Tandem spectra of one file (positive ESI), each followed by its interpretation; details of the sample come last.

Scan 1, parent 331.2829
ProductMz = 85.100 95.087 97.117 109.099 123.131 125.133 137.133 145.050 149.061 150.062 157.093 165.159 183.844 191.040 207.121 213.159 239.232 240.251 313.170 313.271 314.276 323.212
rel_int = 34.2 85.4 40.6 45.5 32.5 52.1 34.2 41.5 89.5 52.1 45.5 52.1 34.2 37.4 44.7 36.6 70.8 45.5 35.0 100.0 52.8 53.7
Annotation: The ion is C19H39O4+. Much of the strong signal is not assigned to this ion. RT = 436 s

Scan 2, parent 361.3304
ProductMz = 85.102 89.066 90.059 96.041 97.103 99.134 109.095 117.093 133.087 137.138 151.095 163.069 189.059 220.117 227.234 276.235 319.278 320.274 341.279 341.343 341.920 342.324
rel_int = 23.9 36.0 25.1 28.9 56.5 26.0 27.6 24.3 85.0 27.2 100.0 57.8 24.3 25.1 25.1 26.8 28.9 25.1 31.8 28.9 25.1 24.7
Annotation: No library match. Formula: undetermined. By mass alone: 85.102 C6H13+. RT = 473 s

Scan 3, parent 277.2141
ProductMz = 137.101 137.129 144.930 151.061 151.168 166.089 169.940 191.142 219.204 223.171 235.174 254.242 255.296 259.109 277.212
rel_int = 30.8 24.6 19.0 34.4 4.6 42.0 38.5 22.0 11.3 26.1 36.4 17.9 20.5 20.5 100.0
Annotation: The ion is C16H30NaO2+. This ion alone may not settle the call. Much of the strong signal is not assigned to this ion. RT = 438 s

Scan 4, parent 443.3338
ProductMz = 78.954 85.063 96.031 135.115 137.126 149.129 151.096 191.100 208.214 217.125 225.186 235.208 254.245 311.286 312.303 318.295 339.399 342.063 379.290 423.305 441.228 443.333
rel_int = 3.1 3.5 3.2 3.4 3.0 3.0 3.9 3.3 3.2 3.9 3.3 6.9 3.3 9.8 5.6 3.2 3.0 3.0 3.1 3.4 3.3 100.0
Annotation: Best ion formula, uncertain: C23H48NaO6+. This ion alone may not settle the call. RT = 425 s

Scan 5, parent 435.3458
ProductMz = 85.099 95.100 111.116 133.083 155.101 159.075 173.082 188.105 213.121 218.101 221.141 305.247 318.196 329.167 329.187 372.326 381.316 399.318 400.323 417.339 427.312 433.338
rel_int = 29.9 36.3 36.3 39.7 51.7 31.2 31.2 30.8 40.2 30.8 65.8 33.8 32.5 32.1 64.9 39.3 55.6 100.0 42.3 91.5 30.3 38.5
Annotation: Best ion formula, uncertain: C27H47O4+. Much of the strong signal is not assigned to this ion. RT = 440 s

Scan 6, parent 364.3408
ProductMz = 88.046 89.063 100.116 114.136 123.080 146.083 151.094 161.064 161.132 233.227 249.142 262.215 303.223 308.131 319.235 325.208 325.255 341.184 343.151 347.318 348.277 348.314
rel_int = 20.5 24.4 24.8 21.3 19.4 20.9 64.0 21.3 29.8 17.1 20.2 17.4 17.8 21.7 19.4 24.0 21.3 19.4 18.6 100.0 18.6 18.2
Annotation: Best ion formula, uncertain: C20H46NO4+. This scan alone may not settle the call. Much of the strong signal is not assigned to this ion. RT = 454 s

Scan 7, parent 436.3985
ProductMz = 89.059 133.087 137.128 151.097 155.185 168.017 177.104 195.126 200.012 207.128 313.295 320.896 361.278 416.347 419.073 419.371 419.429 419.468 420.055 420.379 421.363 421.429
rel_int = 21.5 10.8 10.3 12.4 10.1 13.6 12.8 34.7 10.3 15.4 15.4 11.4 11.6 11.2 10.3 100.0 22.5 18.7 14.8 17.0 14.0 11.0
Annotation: Ion C24H54NO5+, likely [M+NH4]+ of C24H50O5; structure open. RT = 490 s

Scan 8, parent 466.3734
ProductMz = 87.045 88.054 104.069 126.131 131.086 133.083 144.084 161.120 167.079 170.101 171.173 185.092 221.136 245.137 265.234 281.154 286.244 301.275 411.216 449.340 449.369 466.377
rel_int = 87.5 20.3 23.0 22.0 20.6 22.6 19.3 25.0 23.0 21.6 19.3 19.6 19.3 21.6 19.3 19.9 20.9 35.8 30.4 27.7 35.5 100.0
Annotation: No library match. Ranked ion formulas (unconfirmed): C24H52NO7+ (score 0.26, explains 44%). By mass alone: 131.086 C10H11+, 87.045 C4H7O2+. RT = 447 s

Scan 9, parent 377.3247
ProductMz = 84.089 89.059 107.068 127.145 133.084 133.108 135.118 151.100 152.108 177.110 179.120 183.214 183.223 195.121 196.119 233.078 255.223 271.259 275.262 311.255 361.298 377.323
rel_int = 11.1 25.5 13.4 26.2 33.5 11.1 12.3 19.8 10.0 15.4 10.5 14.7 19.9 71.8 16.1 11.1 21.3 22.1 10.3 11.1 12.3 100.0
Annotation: Ion C21H45O5+, likely [M+H]+ of C21H44O5; structure open. RT = 432 s

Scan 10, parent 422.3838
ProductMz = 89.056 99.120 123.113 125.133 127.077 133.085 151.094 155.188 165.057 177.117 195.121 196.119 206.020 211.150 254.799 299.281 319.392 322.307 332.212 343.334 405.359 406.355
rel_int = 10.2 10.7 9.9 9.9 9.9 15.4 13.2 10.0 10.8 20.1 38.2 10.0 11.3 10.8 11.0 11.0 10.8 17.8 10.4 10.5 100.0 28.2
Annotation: Ion C23H52NO5+, likely [M+NH4]+ of C23H48O5; structure open. RT = 472 s

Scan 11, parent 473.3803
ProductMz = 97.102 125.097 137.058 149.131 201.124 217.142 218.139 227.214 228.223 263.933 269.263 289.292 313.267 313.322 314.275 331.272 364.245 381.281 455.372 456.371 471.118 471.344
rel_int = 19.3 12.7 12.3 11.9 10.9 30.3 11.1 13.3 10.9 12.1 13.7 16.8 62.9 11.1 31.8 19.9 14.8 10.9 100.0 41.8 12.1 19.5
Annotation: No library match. Formula: undetermined. Neutral losses: H2O to 455.372. By mass alone: 97.102 C7H13+. RT = 481 s

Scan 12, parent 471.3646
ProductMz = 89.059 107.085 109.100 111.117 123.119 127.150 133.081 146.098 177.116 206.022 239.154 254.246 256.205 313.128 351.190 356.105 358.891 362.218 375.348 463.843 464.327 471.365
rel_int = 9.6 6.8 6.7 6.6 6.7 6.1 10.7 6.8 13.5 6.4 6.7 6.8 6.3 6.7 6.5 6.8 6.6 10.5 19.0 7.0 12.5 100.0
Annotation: Best ion formula, uncertain: C25H52NaO6+. This ion alone may not settle the call. RT = 472 s

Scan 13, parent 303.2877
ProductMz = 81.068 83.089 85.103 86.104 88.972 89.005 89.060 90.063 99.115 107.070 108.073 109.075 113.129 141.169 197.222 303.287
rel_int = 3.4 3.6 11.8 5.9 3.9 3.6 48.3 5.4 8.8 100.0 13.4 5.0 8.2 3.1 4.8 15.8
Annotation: Best ion formula, uncertain: C18H39O3+. This scan alone may not settle the call. RT = 453 s.
Peak assignments: 107.070: C4H11O3+ | 303.287: C18H39O3+ precursor

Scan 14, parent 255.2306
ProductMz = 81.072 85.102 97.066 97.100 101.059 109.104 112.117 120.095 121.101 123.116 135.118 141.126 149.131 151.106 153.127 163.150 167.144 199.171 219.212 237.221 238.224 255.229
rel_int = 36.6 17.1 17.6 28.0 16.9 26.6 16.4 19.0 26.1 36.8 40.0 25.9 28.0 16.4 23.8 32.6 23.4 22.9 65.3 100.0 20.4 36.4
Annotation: The ion is C16H31O2+. RT = 439 s

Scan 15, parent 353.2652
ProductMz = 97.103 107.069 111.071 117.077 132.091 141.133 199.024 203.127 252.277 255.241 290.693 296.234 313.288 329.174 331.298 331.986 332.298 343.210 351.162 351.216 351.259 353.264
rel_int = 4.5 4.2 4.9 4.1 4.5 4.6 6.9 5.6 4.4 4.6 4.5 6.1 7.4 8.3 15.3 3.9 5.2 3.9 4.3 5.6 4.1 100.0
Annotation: The ion is C19H38NaO4+. This ion alone may not settle the call. RT = 441 s

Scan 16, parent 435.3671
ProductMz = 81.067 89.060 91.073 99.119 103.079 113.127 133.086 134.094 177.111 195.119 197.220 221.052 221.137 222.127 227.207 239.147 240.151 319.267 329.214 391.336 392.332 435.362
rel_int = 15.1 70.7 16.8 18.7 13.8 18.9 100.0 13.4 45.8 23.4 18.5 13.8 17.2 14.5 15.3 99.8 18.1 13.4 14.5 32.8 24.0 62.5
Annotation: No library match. Ranked ion formulas (unconfirmed): C24H51O6+ (score 0.26, explains 38%). By mass alone: 133.086 C6H13O3+, 89.060 C4H9O2+. Possible markers: 133.086 (polyethylene glycol unit), 89.060 (polyethylene glycol unit). RT = 451 s

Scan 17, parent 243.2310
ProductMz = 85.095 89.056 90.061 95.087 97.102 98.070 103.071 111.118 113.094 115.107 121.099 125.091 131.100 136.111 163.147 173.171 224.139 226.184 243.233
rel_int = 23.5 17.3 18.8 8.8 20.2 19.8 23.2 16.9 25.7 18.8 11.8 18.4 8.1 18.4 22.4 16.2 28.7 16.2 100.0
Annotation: Ion C15H31O2+, likely [M+H]+ of C15H30O2; structure open. Much of the strong signal is not assigned to this ion. RT = 449 s

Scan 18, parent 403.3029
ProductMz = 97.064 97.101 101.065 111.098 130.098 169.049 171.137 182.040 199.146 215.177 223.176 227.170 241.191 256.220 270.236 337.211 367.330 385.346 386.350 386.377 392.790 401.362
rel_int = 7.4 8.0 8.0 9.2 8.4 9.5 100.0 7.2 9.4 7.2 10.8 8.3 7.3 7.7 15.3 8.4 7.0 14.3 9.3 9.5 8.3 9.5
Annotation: [M+H]+ of C22H42O6; a weak lead is Triethylene glycol bis(2-ethylhexanoate), CCCCC(CC)C(=O)OCCOCCOCCOC(=O)C(CC)CCCC or something close to it. This scan alone may not settle the call. RT = 454 s.
Peak assignments: 97.064: C6H9O+ | 97.101: C7H13+ | 169.049: C8H9O4+ | 171.137: C10H19O2+ | 199.146: C15H19+
Structure candidates for C22H42O6 [M+H]+, most likely first: Triethylene glycol bis(2-ethylhexanoate), CCCCC(CC)C(=O)OCCOCCOCCOC(=O)C(CC)CCCC, p=12% | not listed, p=88%

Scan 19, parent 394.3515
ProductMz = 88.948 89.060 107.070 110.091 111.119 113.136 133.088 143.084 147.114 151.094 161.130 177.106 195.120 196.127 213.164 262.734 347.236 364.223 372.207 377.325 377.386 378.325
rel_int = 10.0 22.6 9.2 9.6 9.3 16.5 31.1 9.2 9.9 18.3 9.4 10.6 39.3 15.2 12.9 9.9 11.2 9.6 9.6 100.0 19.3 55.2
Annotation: Ion C21H48NO5+, likely [M+NH4]+ of C21H44O5; structure open. RT = 432 s

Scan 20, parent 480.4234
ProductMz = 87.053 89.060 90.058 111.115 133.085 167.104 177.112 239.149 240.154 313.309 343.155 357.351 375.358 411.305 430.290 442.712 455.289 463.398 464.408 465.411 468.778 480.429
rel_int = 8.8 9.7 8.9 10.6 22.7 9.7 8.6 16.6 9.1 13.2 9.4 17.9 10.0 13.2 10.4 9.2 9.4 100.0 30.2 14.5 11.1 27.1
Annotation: Best ion formula, uncertain: C26H58NO6+. This ion alone may not settle the call. RT = 489 s.
Peak assignments: 239.149: C10H23O6+ | 463.398: C26H55O6+ | 480.429: C26H58NO6+ precursor

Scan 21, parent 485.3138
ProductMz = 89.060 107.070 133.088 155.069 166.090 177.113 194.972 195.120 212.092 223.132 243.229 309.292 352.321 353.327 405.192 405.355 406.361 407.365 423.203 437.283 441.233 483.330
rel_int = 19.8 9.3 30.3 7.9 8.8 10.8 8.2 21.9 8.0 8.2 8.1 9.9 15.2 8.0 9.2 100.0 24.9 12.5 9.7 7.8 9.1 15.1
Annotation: Ion C23H49O8S+, likely [M+H]+ of C23H48O8S; structure open. This scan alone may not settle the call. RT = 446 s.
Peak assignments: 89.060: C4H9O2+ | 107.070: C4H11O3+ | 155.069: C8H11O3+ | 195.120: C12H19S+ | 223.132: C13H19O3+ | 405.355: C23H49O5+
Structure candidates for C23H48O8S [M+H]+, most likely first: CCCCCCCCCCCCCCCOCCOCCOCCOCCOS(=O)(=O)O, p=42% | not listed, p=58%

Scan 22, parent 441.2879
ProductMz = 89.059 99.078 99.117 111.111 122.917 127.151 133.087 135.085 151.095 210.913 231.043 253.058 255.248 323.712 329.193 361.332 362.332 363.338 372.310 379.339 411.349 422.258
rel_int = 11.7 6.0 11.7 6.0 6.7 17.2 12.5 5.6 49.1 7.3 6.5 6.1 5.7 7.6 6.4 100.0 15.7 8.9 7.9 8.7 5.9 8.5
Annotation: Best ion formula, uncertain: C21H45O7S+. RT = 443 s.
Peak assignments: 89.059: C4H9O2+ | 99.117: C7H15+ | 133.087: C6H13O3+ | 151.095: C6H15O4+ | 361.332: C21H45O4+
Structure candidates for C21H44O7S [M+H]+, most likely first: 2-[2-(2-pentadecoxyethoxy)ethoxy]ethyl hydrogen sulfate, CCCCCCCCCCCCCCCOCCOCCOCCOS(=O)(=O)O, p=38% | CCCCCCC(CCCC)COCCOCCOCCOCCCS(=O)(=O)O, p=3% | not listed, p=59%

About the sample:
Source: Homo sapiens
MS platform: maXis
Sample: extract: ethanol-water (1:1); clinical group: healthy; material: skin swab, thumb; method: C18 reverse phase, ESI positive, maXis Impact HD
Study: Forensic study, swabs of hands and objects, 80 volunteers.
